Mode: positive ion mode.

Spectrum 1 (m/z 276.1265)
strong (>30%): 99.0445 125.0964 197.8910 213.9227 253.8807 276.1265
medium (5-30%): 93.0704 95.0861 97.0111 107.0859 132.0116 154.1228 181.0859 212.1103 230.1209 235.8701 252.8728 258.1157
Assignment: Ion C12H22NO4S+, likely [M+H]+ of C12H21NO4S; structure open. RT 2.7 min.
Annotated peaks: 93.0704 C7H9+ (C5H13NO4S lost) | 95.0861 C7H11+ (C5H11NO4S lost) | 97.0111 C5H5S+ (C7H17NO4 lost) | 99.0445 C5H7O2+ (C7H15NO2S lost) | 107.0859 C8H11+ (C4H11NO4S lost) | 125.0964 C8H13O+ (C4H9NO3S lost) | 132.0116 C4H6NO2S+ (C8H16O2 lost) | 154.1228 C9H16NO+ (C3H6O3S lost) | 181.0859 C10H13O3+ (C2H9NOS lost) | 212.1103 C11H18NOS+ (CH2O2 + H2O lost) | 230.1209 C11H20NO2S+ (CH2O2 lost) | 258.1157 C12H20NO3S+ (H2O lost) | 276.1265 C12H22NO4S+ (precursor)
Ranked candidates for C12H21NO4S [M+H]+: 2-(7-carboxyheptyl)-1,3-thiazolidine-4-carboxylic acid, O=C(O)CCCCCCCC1NC(C(=O)O)CS1, p=0.49 | something else, p=0.51

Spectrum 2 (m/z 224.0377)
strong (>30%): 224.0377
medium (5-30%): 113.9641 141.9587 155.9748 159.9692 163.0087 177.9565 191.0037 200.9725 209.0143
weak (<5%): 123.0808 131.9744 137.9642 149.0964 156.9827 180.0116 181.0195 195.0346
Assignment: Ion formula probably C10H10NO3S+. RT 2.7 min.
Annotated peaks: 113.9641 C3NO2S+ (C7H10O lost) | 131.9744 C3H2NO3S+ (C7H8 lost) | 156.9827 C5H3NO3S+• | 163.0087 C8H5NOS+• | 180.0116 C8H6NO2S+ (C2H4O lost) | 181.0195 C8H7NO2S+• | 191.0037 C9H5NO2S+• | 195.0346 C9H9NO2S+• | 209.0143 C9H7NO3S+• | 224.0377 C10H10NO3S+ (precursor)

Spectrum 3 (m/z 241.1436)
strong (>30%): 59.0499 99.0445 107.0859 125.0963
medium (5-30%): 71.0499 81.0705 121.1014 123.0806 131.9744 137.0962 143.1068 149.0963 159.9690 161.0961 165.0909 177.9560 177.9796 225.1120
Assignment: Ion C13H21O4+, likely [M+H]+ of C13H20O4; structure open. RT 2.7 min.
Annotated peaks: 59.0499 C3H7O+ (C10H14O3 lost) | 71.0499 C4H7O+ (C9H14O3 lost) | 81.0705 C6H9+ (C7H12O4 lost) | 99.0445 C5H7O2+ (C8H14O2 lost) | 107.0859 C8H11+ (C5H10O4 lost) | 121.1014 C9H13+ (C4H8O4 lost) | 123.0806 C8H11O+ (C5H10O3 lost) | 125.0963 C8H13O+ (C5H8O3 lost) | 137.0962 C9H13O+ (C4H8O3 lost) | 143.1068 C8H15O2+ (C5H6O2 lost) | 149.0963 C10H13O+ (C3H8O3 lost) | 161.0961 C11H13O+ (C2H8O3 lost) | 165.0909 C10H13O2+ (C3H8O2 lost) | 225.1120 C12H17O4+ (CH4 lost)
Ranked candidates for C13H20O4 [M+H]+: 6,6-dimethylundecane-2,5,7,10-tetrone, CC(=O)CCC(=O)C(C)(C)C(=O)CCC(C)=O (in silico), p=0.13 | tridecane-2,5,9,12-tetrone, CC(=O)CCC(=O)CCCC(=O)CCC(C)=O, p=0.08 | CC12CCC3(OO1)C(C)(C)CCC(=O)C3(C)O2, p=0.03 | something else, p=0.76

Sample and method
Organism: Homo sapiens
Mass spectrometer: Q Exactive
Study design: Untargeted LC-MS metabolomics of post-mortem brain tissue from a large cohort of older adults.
This injection: material: brain tissue
Project: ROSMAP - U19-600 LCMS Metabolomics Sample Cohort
